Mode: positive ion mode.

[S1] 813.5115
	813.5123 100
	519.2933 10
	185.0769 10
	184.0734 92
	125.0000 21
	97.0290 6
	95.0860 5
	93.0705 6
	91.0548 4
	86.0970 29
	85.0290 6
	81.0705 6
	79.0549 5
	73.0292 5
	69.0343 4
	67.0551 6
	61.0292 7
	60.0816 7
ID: Low-mass fragments fit 97.0290 C5H5O2+, 95.0860 C7H11+, 93.0705 C7H9+, 86.0970 C5H12N+, 85.0290 C4H5O2+, 81.0705 C6H9+. Formula: undetermined. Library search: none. Energy setting: 27.5.

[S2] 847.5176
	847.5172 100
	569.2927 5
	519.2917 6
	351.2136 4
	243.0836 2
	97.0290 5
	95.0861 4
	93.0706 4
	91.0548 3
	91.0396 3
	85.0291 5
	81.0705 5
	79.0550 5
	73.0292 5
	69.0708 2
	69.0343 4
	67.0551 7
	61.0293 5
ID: Low-mass fragments fit 97.0290 C5H5O2+, 95.0861 C7H11+, 91.0548 C7H7+, 91.0396 C3H7O3+, 81.0705 C6H9+. Commonly read as 91.0548 (benzyl or tropylium), though other structures fit. Formula: undetermined. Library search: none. Energy setting: 27.5.

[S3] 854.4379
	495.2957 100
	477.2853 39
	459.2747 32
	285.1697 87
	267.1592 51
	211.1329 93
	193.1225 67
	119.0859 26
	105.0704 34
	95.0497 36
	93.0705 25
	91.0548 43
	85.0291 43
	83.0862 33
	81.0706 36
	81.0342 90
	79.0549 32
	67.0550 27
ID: Best ion formula, uncertain: C39H68NO19+. Energy setting: 27.5.
Peak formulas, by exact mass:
  495.2957 = C27H43O8+
  477.2853 = C27H41O7+
  459.2747 = C27H39O6+
  285.1697 = C15H25O5+
  267.1592 = C15H23O4+
  211.1329 = C12H19O3+
  193.1225 = C12H17O2+
  119.0859 = C9H11+
  105.0704 = C8H9+
  95.0497 = C6H7O+
  93.0705 = C7H9+
  91.0548 = C7H7+
  85.0291 = C4H5O2+
  83.0862 = C6H11+
  81.0706 = C6H9+
  81.0342 = C5H5O+
  79.0549 = C6H7+
  67.0550 = C5H7+

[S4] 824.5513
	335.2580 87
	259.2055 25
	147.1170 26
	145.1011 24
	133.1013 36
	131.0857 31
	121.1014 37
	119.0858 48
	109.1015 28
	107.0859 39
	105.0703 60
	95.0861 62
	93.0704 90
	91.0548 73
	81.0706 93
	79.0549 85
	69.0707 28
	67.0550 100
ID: Low-mass fragments fit 147.1170 C11H15+, 145.1011 C11H13+, 133.1013 C10H13+, 131.0857 C10H11+, 121.1014 C9H13+, 119.0858 C9H11+, 109.1015 C8H13+, 107.0859 C8H11+, 105.0703 C8H9+, 95.0861 C7H11+, 93.0704 C7H9+, 91.0548 C7H7+. Commonly read as 91.0548 (benzyl or tropylium), though other structures fit. Formula: undetermined. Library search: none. Energy setting: 27.5.

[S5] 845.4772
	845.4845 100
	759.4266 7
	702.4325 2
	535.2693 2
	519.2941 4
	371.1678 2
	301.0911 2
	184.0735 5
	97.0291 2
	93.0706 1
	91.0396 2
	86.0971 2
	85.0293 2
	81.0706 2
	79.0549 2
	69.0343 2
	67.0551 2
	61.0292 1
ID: Low-mass fragments fit 97.0291 C5H5O2+, 91.0396 C3H7O3+. Formula: undetermined. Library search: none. Energy setting: 27.5.

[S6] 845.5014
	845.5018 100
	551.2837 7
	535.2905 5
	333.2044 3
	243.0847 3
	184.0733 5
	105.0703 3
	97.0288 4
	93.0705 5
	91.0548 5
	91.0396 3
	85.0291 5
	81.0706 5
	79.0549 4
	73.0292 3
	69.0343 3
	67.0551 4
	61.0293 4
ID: Low-mass fragments fit 105.0703 C8H9+, 97.0288 C5H5O2+, 93.0705 C7H9+, 91.0548 C7H7+, 91.0396 C3H7O3+, 85.0291 C4H5O2+. Commonly read as 91.0548 (benzyl or tropylium), though other structures fit. Formula: undetermined. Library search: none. Energy setting: 27.5.

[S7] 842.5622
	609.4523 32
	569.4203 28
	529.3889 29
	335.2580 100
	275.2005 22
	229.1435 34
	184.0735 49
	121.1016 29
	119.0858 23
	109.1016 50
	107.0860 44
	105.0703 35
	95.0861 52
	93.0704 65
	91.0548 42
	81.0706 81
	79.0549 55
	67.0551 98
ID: Low-mass fragments fit 121.1016 C9H13+, 119.0858 C9H11+, 109.1016 C8H13+, 107.0860 C8H11+, 105.0703 C8H9+, 95.0861 C7H11+, 93.0704 C7H9+, 91.0548 C7H7+. Commonly read as 91.0548 (benzyl or tropylium), though other structures fit. Formula: undetermined. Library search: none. Energy setting: 27.5.

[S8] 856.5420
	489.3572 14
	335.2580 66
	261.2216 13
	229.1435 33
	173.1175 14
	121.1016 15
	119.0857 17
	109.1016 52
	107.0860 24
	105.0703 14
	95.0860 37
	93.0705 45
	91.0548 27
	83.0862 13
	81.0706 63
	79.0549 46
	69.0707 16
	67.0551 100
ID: Low-mass fragments fit 173.1175 C9H17O3+, 121.1016 C9H13+, 119.0857 C9H11+, 109.1016 C8H13+, 107.0860 C8H11+, 105.0703 C8H9+, 95.0860 C7H11+, 93.0705 C7H9+, 91.0548 C7H7+, 83.0862 C6H11+. Commonly read as 91.0548 (benzyl or tropylium), though other structures fit. Formula: undetermined. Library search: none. Energy setting: 27.5.

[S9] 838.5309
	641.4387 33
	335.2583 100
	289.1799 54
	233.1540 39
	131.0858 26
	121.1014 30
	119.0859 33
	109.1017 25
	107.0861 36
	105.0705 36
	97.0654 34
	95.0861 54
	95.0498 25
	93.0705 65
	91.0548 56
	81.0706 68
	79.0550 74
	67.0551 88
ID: Low-mass fragments fit 131.0858 C10H11+, 121.1014 C9H13+, 119.0859 C9H11+, 109.1017 C8H13+, 107.0861 C8H11+, 105.0705 C8H9+, 97.0654 C6H9O+, 95.0861 C7H11+, 95.0498 C6H7O+, 93.0705 C7H9+, 91.0548 C7H7+. Commonly read as 91.0548 (benzyl or tropylium), though other structures fit. Formula: undetermined. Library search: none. Energy setting: 27.5.

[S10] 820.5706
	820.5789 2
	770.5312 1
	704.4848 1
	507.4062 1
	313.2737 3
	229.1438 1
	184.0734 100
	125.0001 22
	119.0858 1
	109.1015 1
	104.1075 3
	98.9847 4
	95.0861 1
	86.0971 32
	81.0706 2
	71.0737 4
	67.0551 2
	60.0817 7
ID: Best ion formula, uncertain: C43H83NO11P+. Class: Glycerophospholipids. Energy setting: 27.5.
Peak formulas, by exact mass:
  820.5789 = precursor
  184.0734 = C5H15NO4P+
  125.0001 = C2H6O4P+
  98.9847 = H4O4P+
  86.0971 = C5H12N+
  60.0817 = C3H10N+

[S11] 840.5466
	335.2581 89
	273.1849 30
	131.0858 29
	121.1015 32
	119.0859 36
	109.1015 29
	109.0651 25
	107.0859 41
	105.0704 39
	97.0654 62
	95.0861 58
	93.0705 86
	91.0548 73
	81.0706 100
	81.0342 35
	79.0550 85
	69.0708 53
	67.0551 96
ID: Low-mass fragments fit 131.0858 C10H11+, 121.1015 C9H13+, 119.0859 C9H11+, 109.1015 C8H13+, 109.0651 C7H9O+, 107.0859 C8H11+, 105.0704 C8H9+, 97.0654 C6H9O+, 95.0861 C7H11+, 93.0705 C7H9+, 91.0548 C7H7+. Commonly read as 91.0548 (benzyl or tropylium), though other structures fit. Formula: undetermined. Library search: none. Energy setting: 27.5.

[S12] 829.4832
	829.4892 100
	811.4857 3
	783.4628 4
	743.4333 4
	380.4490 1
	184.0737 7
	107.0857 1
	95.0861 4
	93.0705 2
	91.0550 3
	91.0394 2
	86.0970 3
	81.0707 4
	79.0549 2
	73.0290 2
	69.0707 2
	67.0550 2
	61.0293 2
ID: Low-mass fragments fit 107.0857 C8H11+, 95.0861 C7H11+, 93.0705 C7H9+, 91.0394 C3H7O3+, 86.0970 C5H12N+, 73.0290 C3H5O2+. Formula: undetermined. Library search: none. Energy setting: 27.5.

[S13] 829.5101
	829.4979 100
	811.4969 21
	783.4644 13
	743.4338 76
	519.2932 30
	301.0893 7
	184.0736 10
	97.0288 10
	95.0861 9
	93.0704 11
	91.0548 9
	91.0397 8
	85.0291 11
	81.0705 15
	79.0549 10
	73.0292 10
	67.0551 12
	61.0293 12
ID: Low-mass fragments fit 97.0288 C5H5O2+, 95.0861 C7H11+, 93.0704 C7H9+, 91.0548 C7H7+, 81.0705 C6H9+. Formula: undetermined. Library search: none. Energy setting: 27.5.

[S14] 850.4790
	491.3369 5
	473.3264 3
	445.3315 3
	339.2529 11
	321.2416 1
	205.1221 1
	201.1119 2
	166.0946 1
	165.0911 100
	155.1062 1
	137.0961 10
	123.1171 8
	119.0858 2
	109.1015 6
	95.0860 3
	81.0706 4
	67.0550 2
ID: Best ion formula, uncertain: C41H72NO17+. Energy setting: 27.5.
Peak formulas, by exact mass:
  491.3369 = C29H47O6+
  339.2529 = C20H35O4+
  165.0911 = C10H13O2+
  137.0961 = C9H13O+
  123.1171 = C9H15+
  109.1015 = C8H13+

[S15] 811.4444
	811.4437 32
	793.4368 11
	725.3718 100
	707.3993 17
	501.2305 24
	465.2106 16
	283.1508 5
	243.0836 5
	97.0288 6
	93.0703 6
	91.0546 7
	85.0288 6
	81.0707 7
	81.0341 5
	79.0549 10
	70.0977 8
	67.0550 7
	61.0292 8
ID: Losses from the precursor: H2O to 793.4368. Low-mass fragments fit 97.0288 C5H5O2+, 93.0703 C7H9+, 91.0546 C7H7+, 85.0288 C4H5O2+. Formula: undetermined. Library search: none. Energy setting: 27.5.

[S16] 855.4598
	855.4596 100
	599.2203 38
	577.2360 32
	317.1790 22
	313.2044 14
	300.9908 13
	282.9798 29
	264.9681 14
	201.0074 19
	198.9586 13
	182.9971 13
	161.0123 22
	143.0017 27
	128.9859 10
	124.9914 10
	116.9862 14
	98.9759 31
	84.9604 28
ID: Formula: undetermined. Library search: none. Energy setting: 27.5.

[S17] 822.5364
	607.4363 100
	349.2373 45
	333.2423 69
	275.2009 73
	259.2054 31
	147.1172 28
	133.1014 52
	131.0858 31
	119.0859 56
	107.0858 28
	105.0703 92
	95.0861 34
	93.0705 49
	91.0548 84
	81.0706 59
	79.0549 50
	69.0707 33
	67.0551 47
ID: Low-mass fragments fit 147.1172 C11H15+, 133.1014 C10H13+, 131.0858 C10H11+, 119.0859 C9H11+, 107.0858 C8H11+, 105.0703 C8H9+, 95.0861 C7H11+, 93.0705 C7H9+, 91.0548 C7H7+. Commonly read as 91.0548 (benzyl or tropylium), though other structures fit. Formula: undetermined. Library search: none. Energy setting: 27.5.

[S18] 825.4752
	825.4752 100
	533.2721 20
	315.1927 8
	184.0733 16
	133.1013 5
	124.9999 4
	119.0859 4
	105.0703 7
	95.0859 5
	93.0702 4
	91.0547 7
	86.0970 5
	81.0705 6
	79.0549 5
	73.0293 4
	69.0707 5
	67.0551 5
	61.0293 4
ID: Low-mass fragments fit 133.1013 C10H13+, 119.0859 C9H11+, 105.0703 C8H9+, 95.0859 C7H11+, 93.0702 C7H9+, 91.0547 C7H7+, 86.0970 C5H12N+. Commonly read as 91.0547 (benzyl or tropylium), though other structures fit. Formula: undetermined. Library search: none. Energy setting: 27.5.

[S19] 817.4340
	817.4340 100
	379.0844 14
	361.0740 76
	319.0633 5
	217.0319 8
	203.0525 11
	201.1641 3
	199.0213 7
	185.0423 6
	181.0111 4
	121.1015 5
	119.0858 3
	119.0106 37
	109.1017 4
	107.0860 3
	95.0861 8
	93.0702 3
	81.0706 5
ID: Likely Zingibroside R1, CC1(C)CCC2(C(=O)O)CCC3(C)C(=CCC4C5(C)CCC(OC6OC(C(=O)O)C(O)C(O)C6OC6OC(CO)C(O)C(O)C6O)C(C)(C)C5CCC43C)C2C1 or a close isomer (C42H66O14, [M+Na]+). Energy setting: 27.5.
Peak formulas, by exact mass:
  817.4340 = precursor
  379.0844 = C12H20NaO12+
  361.0740 = C12H18NaO11+
  319.0633 = C10H16NaO10+
  217.0319 = C6H10NaO7+
  203.0525 = C6H12NaO6+
  201.1641 = C15H21+
  199.0213 = C6H8NaO6+
  185.0423 = C6H10NaO5+
  181.0111 = C6H6NaO5+
  121.1015 = C9H13+
  119.0858 = C9H11+
  119.0106 = C5H4NaO2+
  109.1017 = C8H13+
  107.0860 = C8H11+
  95.0861 = C7H11+
  93.0702 = C7H9+
  81.0706 = C6H9+
Chance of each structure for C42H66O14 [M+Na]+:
  Calendulaglycoside E, CC1(C)CCC2(C(=O)O)CCC3(C)C(=CCC4C5(C)CCC(OC6OC(C(=O)O)C(OC7OC(CO)C(O)C(O)C7O)C(O)C6O)C(C)(C)C5CCC43C)C2C1, p=8%
  Zingibroside R1, CC1(C)CCC2(C(=O)O)CCC3(C)C(=CCC4C5(C)CCC(OC6OC(C(=O)O)C(O)C(O)C6OC6OC(CO)C(O)C(O)C6O)C(C)(C)C5CCC43C)C2C1, p=3%
  other, p=89%

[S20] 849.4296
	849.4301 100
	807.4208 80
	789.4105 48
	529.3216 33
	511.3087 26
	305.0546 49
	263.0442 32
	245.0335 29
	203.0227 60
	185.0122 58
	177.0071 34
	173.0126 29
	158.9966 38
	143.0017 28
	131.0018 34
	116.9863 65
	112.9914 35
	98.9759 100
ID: Losses from the precursor: C2H2O to 807.4208, C2H4O2 to 789.4105. Formula: undetermined. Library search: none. Energy setting: 27.5.

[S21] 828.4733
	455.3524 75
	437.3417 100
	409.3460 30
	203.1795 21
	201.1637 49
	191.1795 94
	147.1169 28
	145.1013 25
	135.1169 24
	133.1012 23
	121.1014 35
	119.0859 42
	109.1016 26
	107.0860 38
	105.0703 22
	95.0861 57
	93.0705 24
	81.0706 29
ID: [M+NH4]+ of C42H66O15; a weak lead is CC1(C)CCC2(C(=O)O)CCC3(C)C(=CCC4C5(C)CCC(OC6OC(CO)C(O)C(O)C6OC6OC(C(=O)OO)C(O)C(O)C6O)C(C)(C)C5CCC43C)C2C1 or something close to it. Class: Prenol lipids. Energy setting: 27.5.
Peak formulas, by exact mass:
  455.3524 = C30H47O3+
  437.3417 = C30H45O2+
  203.1795 = C15H23+
  201.1637 = C15H21+
  191.1795 = C14H23+
  147.1169 = C11H15+
  145.1013 = C11H13+
  135.1169 = C10H15+
  133.1012 = C10H13+
  121.1014 = C9H13+
  119.0859 = C9H11+
  109.1016 = C8H13+
  107.0860 = C8H11+
  105.0703 = C8H9+
  95.0861 = C7H11+
  93.0705 = C7H9+
  81.0706 = C6H9+

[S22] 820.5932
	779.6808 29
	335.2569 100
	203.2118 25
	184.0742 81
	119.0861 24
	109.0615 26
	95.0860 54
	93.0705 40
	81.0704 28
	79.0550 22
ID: Low-mass fragments fit 119.0861 C9H11+, 95.0860 C7H11+, 93.0705 C7H9+, 81.0704 C6H9+. Formula: undetermined. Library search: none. Energy setting: 27.5.

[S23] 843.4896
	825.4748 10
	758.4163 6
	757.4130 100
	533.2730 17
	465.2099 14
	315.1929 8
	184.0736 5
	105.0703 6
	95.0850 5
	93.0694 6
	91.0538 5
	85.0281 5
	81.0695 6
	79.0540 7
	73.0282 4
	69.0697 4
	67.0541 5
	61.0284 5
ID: Low-mass fragments fit 105.0703 C8H9+, 79.0540 C6H7+, 67.0541 C5H7+. Formula: undetermined. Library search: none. Energy setting: 27.5.

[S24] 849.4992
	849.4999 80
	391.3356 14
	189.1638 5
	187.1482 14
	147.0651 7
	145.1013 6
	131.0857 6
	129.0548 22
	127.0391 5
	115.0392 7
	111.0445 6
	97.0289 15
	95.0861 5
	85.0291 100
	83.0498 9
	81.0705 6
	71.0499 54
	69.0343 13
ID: Best ion formula, uncertain: C46H73O14+. Energy setting: 27.5.
Peak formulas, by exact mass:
  849.4999 = precursor
  189.1638 = C14H21+
  187.1482 = C14H19+
  147.0651 = C6H11O4+
  145.1013 = C11H13+
  131.0857 = C10H11+
  129.0548 = C6H9O3+
  127.0391 = C6H7O3+
  115.0392 = C5H7O3+
  111.0445 = C6H7O2+
  97.0289 = C5H5O2+
  95.0861 = C7H11+
  85.0291 = C4H5O2+
  83.0498 = C5H7O+
  81.0705 = C6H9+
  71.0499 = C4H7O+
  69.0343 = C4H5O+

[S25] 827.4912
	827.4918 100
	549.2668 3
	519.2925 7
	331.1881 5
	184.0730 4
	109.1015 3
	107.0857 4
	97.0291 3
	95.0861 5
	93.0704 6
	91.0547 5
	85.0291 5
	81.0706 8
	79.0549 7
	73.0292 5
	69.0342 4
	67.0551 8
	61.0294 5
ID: Low-mass fragments fit 109.1015 C8H13+, 107.0857 C8H11+, 95.0861 C7H11+, 93.0704 C7H9+, 91.0547 C7H7+. Commonly read as 91.0547 (benzyl or tropylium), though other structures fit. Formula: undetermined. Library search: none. Energy setting: 27.5.

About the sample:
Species named by the depositors: Ilex latifolia
Mass spectrometer: Q Exactive
Study: Reference metabolome of Ilex latifolia, several tissues, redundant spectra removed
